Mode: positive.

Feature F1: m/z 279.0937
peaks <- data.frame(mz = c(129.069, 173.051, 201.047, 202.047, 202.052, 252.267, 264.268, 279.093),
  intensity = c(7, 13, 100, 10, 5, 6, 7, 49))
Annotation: Tentatively Triphenylphosphine oxide, O=P(c1ccccc1)(c1ccccc1)c1ccccc1 (C18H15OP, [M+H]+). Likely class: Benzene and substituted derivatives. tR 10.9 min. Energy setting: 15.
Peak assignments: m/z 279.093 C18H16OP+ precursor; m/z 201.047 C12H10OP+
Chance of each structure for C18H15OP [M+H]+: 68% Triphenylphosphine oxide, O=P(c1ccccc1)(c1ccccc1)c1ccccc1; 32% none of these

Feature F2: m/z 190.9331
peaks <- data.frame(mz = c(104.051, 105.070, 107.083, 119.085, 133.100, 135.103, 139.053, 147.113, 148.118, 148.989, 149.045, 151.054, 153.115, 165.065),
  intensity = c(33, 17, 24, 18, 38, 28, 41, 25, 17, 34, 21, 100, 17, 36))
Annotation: No annotation. tR 11.6 min. Energy setting: 15.

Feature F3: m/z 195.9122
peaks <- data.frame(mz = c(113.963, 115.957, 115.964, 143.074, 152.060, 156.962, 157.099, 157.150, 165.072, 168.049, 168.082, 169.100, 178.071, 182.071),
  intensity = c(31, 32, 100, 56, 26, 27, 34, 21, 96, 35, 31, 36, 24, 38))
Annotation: Mass differences fit SO3 to 115.957. tR 10.6 min. Energy setting: 15.

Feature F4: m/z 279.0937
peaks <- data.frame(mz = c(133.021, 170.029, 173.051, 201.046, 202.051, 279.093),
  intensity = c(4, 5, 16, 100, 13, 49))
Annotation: Tentatively Triphenylphosphine oxide, O=P(c1ccccc1)(c1ccccc1)c1ccccc1 (C18H15OP, [M+H]+). tR 11.3 min. Energy setting: 15.
Peak assignments: m/z 279.093 C18H16OP+ precursor; m/z 201.046 C12H10OP+
Chance of each structure for C18H15OP [M+H]+: 69% Triphenylphosphine oxide, O=P(c1ccccc1)(c1ccccc1)c1ccccc1; 31% none of these

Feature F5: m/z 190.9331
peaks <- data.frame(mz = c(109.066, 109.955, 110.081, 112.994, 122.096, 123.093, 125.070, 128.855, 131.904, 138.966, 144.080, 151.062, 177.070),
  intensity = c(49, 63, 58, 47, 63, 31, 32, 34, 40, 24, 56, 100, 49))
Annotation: Unassigned. tR 10.9 min. Energy setting: 15.

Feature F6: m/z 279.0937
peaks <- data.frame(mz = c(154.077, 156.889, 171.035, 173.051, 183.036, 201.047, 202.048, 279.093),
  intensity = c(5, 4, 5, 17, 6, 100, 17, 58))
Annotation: Tentatively Triphenylphosphine oxide, O=P(c1ccccc1)(c1ccccc1)c1ccccc1 (C18H15OP, [M+H]+). Likely class: Benzene and substituted derivatives. tR 10.7 min. Energy setting: 15.
Peak assignments: m/z 279.093 C18H16OP+ precursor; m/z 201.047 C12H10OP+
Chance of each structure for C18H15OP [M+H]+: 70% Triphenylphosphine oxide, O=P(c1ccccc1)(c1ccccc1)c1ccccc1; 30% none of these

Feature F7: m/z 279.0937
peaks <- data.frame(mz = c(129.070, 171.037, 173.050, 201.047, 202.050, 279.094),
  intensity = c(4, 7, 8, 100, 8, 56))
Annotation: [M+H]+ of C18H15OP, probably Triphenylphosphine oxide, O=P(c1ccccc1)(c1ccccc1)c1ccccc1. Likely class: Benzene and substituted derivatives. tR 11.4 min. Energy setting: 15.
Peak assignments: m/z 279.094 C18H16OP+ precursor; m/z 201.047 C12H10OP+ (*P(=O)(c1ccccc1)c1ccccc1)
Chance of each structure for C18H15OP [M+H]+: 70% Triphenylphosphine oxide, O=P(c1ccccc1)(c1ccccc1)c1ccccc1; 30% none of these

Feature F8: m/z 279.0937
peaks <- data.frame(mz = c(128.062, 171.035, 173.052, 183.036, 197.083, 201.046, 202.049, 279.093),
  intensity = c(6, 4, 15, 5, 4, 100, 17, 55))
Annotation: Tentatively Triphenylphosphine oxide, O=P(c1ccccc1)(c1ccccc1)c1ccccc1 (C18H15OP, [M+H]+). tR 10.7 min. Energy setting: 15.
Peak assignments: m/z 279.093 C18H16OP+ precursor; m/z 201.046 C12H10OP+
Chance of each structure for C18H15OP [M+H]+: 70% Triphenylphosphine oxide, O=P(c1ccccc1)(c1ccccc1)c1ccccc1; 30% none of these

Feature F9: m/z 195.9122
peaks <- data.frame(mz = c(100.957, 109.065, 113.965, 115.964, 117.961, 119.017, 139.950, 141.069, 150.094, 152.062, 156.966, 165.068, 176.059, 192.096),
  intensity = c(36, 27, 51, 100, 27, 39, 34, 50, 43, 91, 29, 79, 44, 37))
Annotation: Not annotated. tR 11.2 min. Energy setting: 15.

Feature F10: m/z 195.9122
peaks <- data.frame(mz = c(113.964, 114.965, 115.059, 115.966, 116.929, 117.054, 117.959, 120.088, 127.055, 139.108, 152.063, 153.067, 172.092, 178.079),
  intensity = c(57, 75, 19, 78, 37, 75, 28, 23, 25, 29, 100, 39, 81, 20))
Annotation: No annotation. tR 11.6 min. Energy setting: 15.

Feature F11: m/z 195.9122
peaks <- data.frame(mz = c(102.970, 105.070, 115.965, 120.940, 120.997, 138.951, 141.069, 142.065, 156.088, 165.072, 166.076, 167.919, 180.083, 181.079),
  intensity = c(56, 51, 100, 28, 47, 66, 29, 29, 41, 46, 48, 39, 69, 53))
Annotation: Mass differences fit CO to 167.919. tR 10.8 min. Energy setting: 15.

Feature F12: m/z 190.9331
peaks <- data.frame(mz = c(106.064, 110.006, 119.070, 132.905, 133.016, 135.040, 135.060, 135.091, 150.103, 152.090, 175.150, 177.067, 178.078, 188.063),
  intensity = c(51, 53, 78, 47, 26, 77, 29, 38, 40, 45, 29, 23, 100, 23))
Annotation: Unassigned. tR 11.3 min. Energy setting: 15.

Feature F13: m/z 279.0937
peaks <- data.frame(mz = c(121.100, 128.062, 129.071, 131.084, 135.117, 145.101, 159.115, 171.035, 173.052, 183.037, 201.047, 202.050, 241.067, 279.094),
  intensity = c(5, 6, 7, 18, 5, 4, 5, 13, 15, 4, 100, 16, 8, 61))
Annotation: Tentatively Triphenylphosphine oxide, O=P(c1ccccc1)(c1ccccc1)c1ccccc1 (C18H15OP, [M+H]+). Likely class: Benzene and substituted derivatives. tR 11.6 min. Energy setting: 15.
Peak assignments: m/z 279.094 C18H16OP+ precursor; m/z 201.047 C12H10OP+
Chance of each structure for C18H15OP [M+H]+: 68% Triphenylphosphine oxide, O=P(c1ccccc1)(c1ccccc1)c1ccccc1; 32% none of these

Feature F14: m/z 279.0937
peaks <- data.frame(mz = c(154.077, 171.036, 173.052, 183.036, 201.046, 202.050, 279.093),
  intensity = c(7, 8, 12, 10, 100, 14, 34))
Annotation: Tentatively Triphenylphosphine oxide, O=P(c1ccccc1)(c1ccccc1)c1ccccc1 (C18H15OP, [M+H]+). Likely class: Benzene and substituted derivatives. tR 11.2 min. Energy setting: 15.
Peak assignments: m/z 279.093 C18H16OP+ precursor; m/z 201.046 C12H10OP+
Chance of each structure for C18H15OP [M+H]+: 70% Triphenylphosphine oxide, O=P(c1ccccc1)(c1ccccc1)c1ccccc1; 30% none of these

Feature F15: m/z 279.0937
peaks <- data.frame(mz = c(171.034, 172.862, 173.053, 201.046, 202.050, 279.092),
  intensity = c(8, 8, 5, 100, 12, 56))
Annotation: Tentatively Triphenylphosphine oxide, O=P(c1ccccc1)(c1ccccc1)c1ccccc1 or a related isomer (C18H15OP, [M+H]+). Likely class: Benzene and substituted derivatives. tR 11.3 min. Energy setting: 15.
Peak assignments: m/z 279.092 C18H16OP+ precursor; m/z 201.046 C12H10OP+
Chance of each structure for C18H15OP [M+H]+: 35% Triphenylphosphine oxide, O=P(c1ccccc1)(c1ccccc1)c1ccccc1; 3% 5-phenyl-8,9-dihydrobenzo[b]phosphindole 5-oxide, O=P1(c2ccccc2)C2=C(CCC=C2)c2ccccc21; 62% none of these

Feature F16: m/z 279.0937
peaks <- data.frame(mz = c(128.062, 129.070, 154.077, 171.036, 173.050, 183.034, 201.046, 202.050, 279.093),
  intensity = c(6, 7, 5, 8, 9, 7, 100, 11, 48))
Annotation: [M+H]+ of C18H15OP, probably Triphenylphosphine oxide, O=P(c1ccccc1)(c1ccccc1)c1ccccc1. Likely class: Benzene and substituted derivatives. tR 10.4 min. Energy setting: 15.
Peak assignments: m/z 279.093 C18H16OP+ precursor; m/z 201.046 C12H10OP+ (*P(=O)(c1ccccc1)c1ccccc1)
Chance of each structure for C18H15OP [M+H]+: 70% Triphenylphosphine oxide, O=P(c1ccccc1)(c1ccccc1)c1ccccc1; 30% none of these

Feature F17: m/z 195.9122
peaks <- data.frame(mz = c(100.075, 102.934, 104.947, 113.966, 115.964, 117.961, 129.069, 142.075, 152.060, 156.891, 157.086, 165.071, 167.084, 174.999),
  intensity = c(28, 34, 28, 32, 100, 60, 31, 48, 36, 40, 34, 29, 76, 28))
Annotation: No annotation. tR 11.3 min. Energy setting: 15.

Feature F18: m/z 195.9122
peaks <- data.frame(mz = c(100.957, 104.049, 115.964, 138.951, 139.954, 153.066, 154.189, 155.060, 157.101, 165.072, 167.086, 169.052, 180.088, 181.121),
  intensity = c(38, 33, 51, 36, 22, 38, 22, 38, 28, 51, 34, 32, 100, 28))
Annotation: No confident match or formula. tR 10.4 min. Energy setting: 15.

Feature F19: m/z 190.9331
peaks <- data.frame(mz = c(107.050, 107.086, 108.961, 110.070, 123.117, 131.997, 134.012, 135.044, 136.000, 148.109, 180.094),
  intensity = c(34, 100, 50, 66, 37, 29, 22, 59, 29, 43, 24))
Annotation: No confident match or formula. tR 10.5 min. Energy setting: 15.

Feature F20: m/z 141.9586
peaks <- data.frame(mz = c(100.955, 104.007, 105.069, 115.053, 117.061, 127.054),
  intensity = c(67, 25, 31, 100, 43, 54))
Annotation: Unknown. tR 10.8 min. Energy setting: 15.

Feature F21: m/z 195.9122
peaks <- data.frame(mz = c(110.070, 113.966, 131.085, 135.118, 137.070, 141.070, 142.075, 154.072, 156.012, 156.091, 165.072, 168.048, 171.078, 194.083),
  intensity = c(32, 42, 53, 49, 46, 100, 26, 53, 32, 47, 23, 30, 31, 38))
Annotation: Unknown. tR 11.7 min. Energy setting: 15.

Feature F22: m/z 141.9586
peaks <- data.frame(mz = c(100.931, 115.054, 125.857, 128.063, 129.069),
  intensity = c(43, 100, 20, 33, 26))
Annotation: No annotation. tR 10.5 min. Energy setting: 15.

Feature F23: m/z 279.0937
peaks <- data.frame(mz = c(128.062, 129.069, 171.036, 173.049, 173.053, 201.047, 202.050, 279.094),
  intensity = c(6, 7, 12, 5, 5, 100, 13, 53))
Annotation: Tentatively Triphenylphosphine oxide, O=P(c1ccccc1)(c1ccccc1)c1ccccc1 (C18H15OP, [M+H]+). Likely class: Benzene and substituted derivatives. tR 10.7 min. Energy setting: 15.
Peak assignments: m/z 279.094 C18H16OP+ precursor; m/z 201.047 C12H10OP+
Chance of each structure for C18H15OP [M+H]+: 69% Triphenylphosphine oxide, O=P(c1ccccc1)(c1ccccc1)c1ccccc1; 31% none of these

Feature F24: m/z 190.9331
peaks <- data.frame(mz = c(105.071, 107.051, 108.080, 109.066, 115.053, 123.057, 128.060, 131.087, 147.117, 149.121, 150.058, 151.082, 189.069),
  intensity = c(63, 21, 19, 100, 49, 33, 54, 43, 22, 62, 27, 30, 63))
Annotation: Unknown. tR 11.7 min. Energy setting: 15.

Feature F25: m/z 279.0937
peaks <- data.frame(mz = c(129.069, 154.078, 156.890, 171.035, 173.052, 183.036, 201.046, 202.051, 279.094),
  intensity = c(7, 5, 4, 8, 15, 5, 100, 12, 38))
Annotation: Tentatively Triphenylphosphine oxide, O=P(c1ccccc1)(c1ccccc1)c1ccccc1 (C18H15OP, [M+H]+). Likely class: Benzene and substituted derivatives. tR 10.5 min. Energy setting: 15.
Peak assignments: m/z 279.094 C18H16OP+ precursor; m/z 201.046 C12H10OP+
Chance of each structure for C18H15OP [M+H]+: 68% Triphenylphosphine oxide, O=P(c1ccccc1)(c1ccccc1)c1ccccc1; 32% none of these

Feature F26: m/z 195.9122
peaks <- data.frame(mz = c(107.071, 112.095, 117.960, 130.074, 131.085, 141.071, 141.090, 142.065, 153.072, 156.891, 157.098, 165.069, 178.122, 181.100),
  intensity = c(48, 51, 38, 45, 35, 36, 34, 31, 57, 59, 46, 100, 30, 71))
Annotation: Not annotated. tR 10.9 min. Energy setting: 15.

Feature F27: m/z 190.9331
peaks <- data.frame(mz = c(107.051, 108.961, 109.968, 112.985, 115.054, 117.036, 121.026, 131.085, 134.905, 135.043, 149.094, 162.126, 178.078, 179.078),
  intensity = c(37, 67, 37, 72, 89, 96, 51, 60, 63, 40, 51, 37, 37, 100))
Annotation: No confident match or formula. tR 10.5 min. Energy setting: 15.

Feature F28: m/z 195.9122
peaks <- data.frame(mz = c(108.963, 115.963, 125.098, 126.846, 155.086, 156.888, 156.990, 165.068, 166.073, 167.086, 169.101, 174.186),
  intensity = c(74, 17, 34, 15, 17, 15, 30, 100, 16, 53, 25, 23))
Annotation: Unknown. tR 10.8 min. Energy setting: 15.

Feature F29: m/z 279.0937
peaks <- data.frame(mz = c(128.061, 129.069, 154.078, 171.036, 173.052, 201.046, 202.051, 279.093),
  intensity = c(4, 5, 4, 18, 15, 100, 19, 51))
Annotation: Likely Triphenylphosphine oxide, O=P(c1ccccc1)(c1ccccc1)c1ccccc1 or a close isomer (C18H15OP, [M+H]+). Likely class: Benzene and substituted derivatives. tR 11.4 min. Energy setting: 15.
Peak assignments: m/z 279.093 C18H16OP+ precursor; m/z 201.046 C12H10OP+
Chance of each structure for C18H15OP [M+H]+: 36% Triphenylphosphine oxide, O=P(c1ccccc1)(c1ccccc1)c1ccccc1; 64% none of these

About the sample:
Mass spectrometer: Waters SYNAPT G2-S
